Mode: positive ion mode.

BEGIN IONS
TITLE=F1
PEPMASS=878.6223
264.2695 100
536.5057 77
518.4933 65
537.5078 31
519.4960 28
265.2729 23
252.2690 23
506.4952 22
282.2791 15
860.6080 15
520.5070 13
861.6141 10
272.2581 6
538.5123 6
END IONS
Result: A weak lead: Hex2Cer 34:1;O3, C46H87NO14, [M+H]+. Estimated probability 0.88. Retention time: 557 s.
Peak assignments: m/z 252.2690 C17H34N+; m/z 264.2695 C18H34N+; m/z 272.2581 C16H34NO2+; m/z 282.2791 C18H36NO+; m/z 506.4952 C33H64NO2+; m/z 518.4933 C34H64NO2+; m/z 536.5057 C34H66NO3+; m/z 860.6080 C46H86NO13+

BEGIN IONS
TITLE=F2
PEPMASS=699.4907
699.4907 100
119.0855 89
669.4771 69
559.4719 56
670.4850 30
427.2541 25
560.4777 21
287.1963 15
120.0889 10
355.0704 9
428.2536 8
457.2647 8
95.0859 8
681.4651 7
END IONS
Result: Small ions: 119.0855 C9H11+, 95.0859 C7H11+. Retention time: 609 s.

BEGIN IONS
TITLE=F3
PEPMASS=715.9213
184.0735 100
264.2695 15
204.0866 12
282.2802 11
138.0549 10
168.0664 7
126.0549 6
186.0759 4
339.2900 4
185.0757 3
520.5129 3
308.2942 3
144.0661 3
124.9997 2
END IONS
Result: Small ions: 168.0664 C8H10NO3+, 126.0549 C6H8NO2+. Retention time: 530 s.

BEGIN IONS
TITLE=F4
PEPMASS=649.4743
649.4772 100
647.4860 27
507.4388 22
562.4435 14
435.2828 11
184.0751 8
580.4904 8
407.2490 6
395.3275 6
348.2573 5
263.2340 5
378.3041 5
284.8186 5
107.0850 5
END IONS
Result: Best ion formula, uncertain: C35H66N2NaO7+. A better scan would help confirm this. Estimated probability 0.70. Retention time: 580 s.
Peak assignments: m/z 107.0850 C8H11+; m/z 184.0751 C12H10NO+; m/z 348.2573 C24H32N2+•; m/z 435.2828 C22H40N2NaO5+; m/z 562.4435 C32H61NNaO5+; m/z 649.4772 C35H66N2NaO7+ (precursor)
Possible structures for C35H66N2O7 [M+Na]+ (probability): NAGlySer 14:0/16:0, CCCCCCCCCCCCCC(=O)OC(CCCCCCCC)CCCCCCC(=O)NCC(=O)NC(CO)C(=O)O: 0.10; CC(C)CCCCCCCCCCC(=O)OC(CCCCCCCCCCC(C)C)CC(=O)NCC(=O)NC(CO)C(=O)O (in silico): 0.05; CCCCCCCCCCCCCC(=O)OC(CCCCCCCCCCCCC)CC(=O)NCC(=O)NC(CO)C(=O)O (in silico): 0.03; not listed: 0.82

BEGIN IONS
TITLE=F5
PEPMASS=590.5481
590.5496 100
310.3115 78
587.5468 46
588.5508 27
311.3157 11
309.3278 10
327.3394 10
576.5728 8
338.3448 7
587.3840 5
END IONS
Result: Best ion formula, uncertain: C36H73NNaO3+. This ion alone may not settle the call. Retention time: 708 s.

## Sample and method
Sample origin: Homo sapiens
Acquired on: maXis
Material: saliva
Time: time point 5
Extract: methanol
Title: SEED - Saliva Metabolomics
